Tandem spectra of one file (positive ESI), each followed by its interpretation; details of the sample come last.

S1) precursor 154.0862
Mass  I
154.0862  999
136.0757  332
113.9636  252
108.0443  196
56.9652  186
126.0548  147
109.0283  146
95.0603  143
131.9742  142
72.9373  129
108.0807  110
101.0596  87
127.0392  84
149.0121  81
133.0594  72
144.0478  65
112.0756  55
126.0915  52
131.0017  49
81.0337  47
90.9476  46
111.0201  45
The ion is C8H12NO2+. Retention time: 0.7 min.

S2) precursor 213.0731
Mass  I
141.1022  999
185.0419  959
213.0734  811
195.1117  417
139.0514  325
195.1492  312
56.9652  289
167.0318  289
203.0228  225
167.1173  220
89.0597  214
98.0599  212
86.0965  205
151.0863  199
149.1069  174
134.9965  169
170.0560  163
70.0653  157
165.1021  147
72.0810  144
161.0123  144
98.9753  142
Neutral losses: C2H4 to 185.0419, C2H6O to 167.0318. Low-mass fragments fit 89.0597 C4H9O2+, 70.0653 C4H8N+. Retention time: 0.7 min.

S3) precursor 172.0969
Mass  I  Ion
130.0862  999  C6H12NO2+ loss of C2H2O
129.0201  872
99.0440  654  C5H7O2+ loss of C3H7NO
85.0648  450  C5H9O+ loss of C3H5NO2
84.0808  432  C5H10N+ loss of C3H4O3
102.0913  360  C5H12NO+ loss of C3H2O2
138.0256  333
56.9652  323
83.0492  306  C5H7O+ loss of C3H7NO2
172.0968  292  C8H14NO3+ (precursor)
115.0228  287
86.0964  264  C5H12N+ loss of C3H2O3
84.9597  257
57.0339  245  C3H5O+
126.0912  232  C7H12NO+ loss of CH2O2
149.0121  227
71.0494  202  C4H7O+
154.0862  171  C8H12NO2+ loss of H2O
114.0913  161  C6H12NO+ loss of C2H2O2
111.0439  153  C6H7O2+ loss of C2H7NO
127.0753  152  C7H11O2+ loss of CH3NO
72.0810  130  C4H10N+
Ion C8H14NO3+, likely [M+H]+ of C8H13NO3; structure open. Retention time: 0.7 min.

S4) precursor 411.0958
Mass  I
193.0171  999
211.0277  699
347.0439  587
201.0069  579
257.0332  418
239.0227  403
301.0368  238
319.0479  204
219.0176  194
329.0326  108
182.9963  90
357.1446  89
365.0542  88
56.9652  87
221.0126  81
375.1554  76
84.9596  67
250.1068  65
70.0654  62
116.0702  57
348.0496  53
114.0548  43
Ranked ion formulas (unconfirmed): C16H19N4O7S+, score 0.22. Low-mass fragments fit 116.0702 C5H10NO2+, 70.0654 C4H8N+. Retention time: 0.7 min.

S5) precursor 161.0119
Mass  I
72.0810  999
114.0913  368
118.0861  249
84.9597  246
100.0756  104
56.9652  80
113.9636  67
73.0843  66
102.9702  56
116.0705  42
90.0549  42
Probably not a sample metabolite as such: calcium adduct ion, CaC4H9O4+. A better scan would help confirm this. Retention time: 0.7 min.

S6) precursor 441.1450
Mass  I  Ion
204.0437  999
441.1432  869  C18H25N4O7S+ (precursor)
124.0869  594  C6H10N3+
108.0443  559  C6H6NO+
357.1443  352
405.1657  307
94.0651  300  C6H8N+
279.0906  288  C12H15N4O2S+
203.1389  181  C9H19N2O3+
254.1019  158  C12H16NO5+
116.0705  158  C5H10NO2+
132.1018  145  C6H14NO2+
156.0113  144  C6H6NO2S+
136.0758  135  C8H10NO+
124.0392  131  C6H6NO2+
70.0653  123  C4H8N+
238.1073  114  C12H16NO4+
280.1179  111  C14H18NO5+
85.0286  108  C4H5O2+
92.0494  102  C6H6N+
122.0600  100  C7H8NO+
114.0551  86  C5H8NO2+
[M+H]+ of C18H24N4O7S; best candidate, uncertain: Cc1cc(C)nc(NS(=O)(=O)c2ccc(NC3OC(CO)C(O)C(O)C3O)cc2)n1. Class: Benzene and substituted derivatives. Retention time: 0.7 min.
Structure candidates for C18H24N4O7S [M+H]+, most likely first: Cc1cc(C)nc(NS(=O)(=O)c2ccc(NC3OC(CO)C(O)C(O)C3O)cc2)n1 0.69; none of these 0.31

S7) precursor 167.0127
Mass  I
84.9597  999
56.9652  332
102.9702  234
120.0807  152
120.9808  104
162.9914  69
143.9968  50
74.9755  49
Probably not a sample metabolite as such: calcium adduct ion, CaC5H7N2O2+. Retention time: 0.7 min.

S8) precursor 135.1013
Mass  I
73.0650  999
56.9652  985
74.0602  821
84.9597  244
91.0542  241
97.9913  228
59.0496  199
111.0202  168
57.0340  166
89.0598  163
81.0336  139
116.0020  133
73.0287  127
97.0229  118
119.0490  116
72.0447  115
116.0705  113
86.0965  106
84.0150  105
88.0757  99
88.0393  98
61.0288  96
Neutral losses: C2H6O to 89.0598. Low-mass fragments fit 89.0598 C4H9O2+, 88.0757 C4H10NO+, 86.0965 C5H12N+, 74.0602 C3H8NO+, 73.0650 C4H9O+, 61.0288 C2H5O2+, 59.0496 C3H7O+. Retention time: 0.7 min.

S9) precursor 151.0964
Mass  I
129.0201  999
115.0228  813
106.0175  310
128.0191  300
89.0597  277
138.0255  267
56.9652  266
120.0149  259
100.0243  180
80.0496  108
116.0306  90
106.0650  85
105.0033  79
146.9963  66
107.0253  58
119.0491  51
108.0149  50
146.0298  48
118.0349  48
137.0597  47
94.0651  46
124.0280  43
Ion C6H15O4+, likely [M+H]+ of C6H14O4; structure open. Much of the strong signal is not assigned to this ion. Retention time: 0.7 min.

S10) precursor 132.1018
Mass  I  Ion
86.0964  999  C5H12N+ loss of CH2O2
115.0227  151
56.9652  131
129.0201  78
106.0175  62
69.0702  46  C5H9+ loss of CH5NO2
123.0790  40
Ion C6H14NO2+, likely [M+H]+ of C6H13NO2; structure open. Class: Carboxylic acids and derivatives. Retention time: 0.7 min.

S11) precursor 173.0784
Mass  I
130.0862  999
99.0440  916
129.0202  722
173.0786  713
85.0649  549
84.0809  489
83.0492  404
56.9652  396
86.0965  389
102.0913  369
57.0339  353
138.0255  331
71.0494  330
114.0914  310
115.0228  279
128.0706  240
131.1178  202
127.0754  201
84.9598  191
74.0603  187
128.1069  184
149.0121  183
No confident match or formula. Retention time: 0.7 min.

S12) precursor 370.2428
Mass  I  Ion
89.0597  999
133.0858  651
239.1488  517  C11H19N4O2+
86.0964  211  C5H12N+
156.0766  178  C6H10N3O2+
110.0711  168  C5H8N3+
132.1019  165  C6H14NO2+
183.0511  147  C6H7N4O3+
177.1121  110
70.0653  103  C4H8N+
193.0166  95
131.1178  86  C6H15N2O+
114.0915  83  C6H12NO+
127.0390  82  C6H7O3+
170.0640  73
257.0341  67
234.0662  66
127.0870  65  C6H11N2O+
182.0443  59  C8H8NO4+
211.0278  51
112.9912  51
239.0233  50
Best ion formula, uncertain: C17H32N5O4+. This ion alone may not settle the call. Retention time: 0.7 min.

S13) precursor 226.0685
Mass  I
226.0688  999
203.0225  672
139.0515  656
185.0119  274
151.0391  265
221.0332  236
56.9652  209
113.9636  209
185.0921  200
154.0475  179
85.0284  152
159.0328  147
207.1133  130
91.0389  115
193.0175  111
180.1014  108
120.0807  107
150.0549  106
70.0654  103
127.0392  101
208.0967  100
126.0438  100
Best ion formula, uncertain: C8H13NNaO5+. This ion alone may not settle the call. Much of the strong signal is not assigned to this ion. Retention time: 0.7 min.

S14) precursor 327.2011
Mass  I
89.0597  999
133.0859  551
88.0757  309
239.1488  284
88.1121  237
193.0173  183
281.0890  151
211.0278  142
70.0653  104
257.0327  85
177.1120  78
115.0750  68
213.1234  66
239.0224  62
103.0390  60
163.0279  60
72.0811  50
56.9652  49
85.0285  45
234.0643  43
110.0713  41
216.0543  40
Low-mass fragments fit 103.0390 C4H7O3+, 89.0597 C4H9O2+, 88.1121 C5H14N+, 88.0757 C4H10NO+, 72.0811 C4H10N+, 70.0653 C4H8N+. Retention time: 0.7 min.

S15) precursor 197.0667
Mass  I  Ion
197.0668  999  C7H9N4O3+ (precursor)
140.0453  508  C5H6N3O2+ loss of C2H3NO
150.0549  155
158.0560  85  C5H8N3O3+ loss of C2HN
121.0283  47
151.0587  27
89.0419  25
56.9652  23
Ion C7H9N4O3+, likely [M+H]+ of C7H8N4O3; structure open. A better scan would help confirm this. Retention time: 0.7 min.
Structure candidates for C7H8N4O3 [M+H]+, most likely first: 1,7-dimethyluric acid, Cn1c(=O)[nH]c2[nH]c(=O)n(C)c2c1=O 0.17; 8-(hydroxymethyl)-1-methyl-3,7-dihydropurine-2,6-dione, Cn1c(=O)[nH]c2nc(CO)[nH]c2c1=O 0.03; 1,9-dimethyluric acid, Cn1c(=O)[nH]c2c([nH]c(=O)n2C)c1=O 0.03; none of these 0.77

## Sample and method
Species: Homo sapiens
Mass spectrometer: Q Exactive
Study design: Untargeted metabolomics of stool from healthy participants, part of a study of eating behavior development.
Run details: clinical group: healthy; material: stool; extract: ethanol-water (9:1); method: C18 RP-UHPLC, Q Exactive, positive mode
Project: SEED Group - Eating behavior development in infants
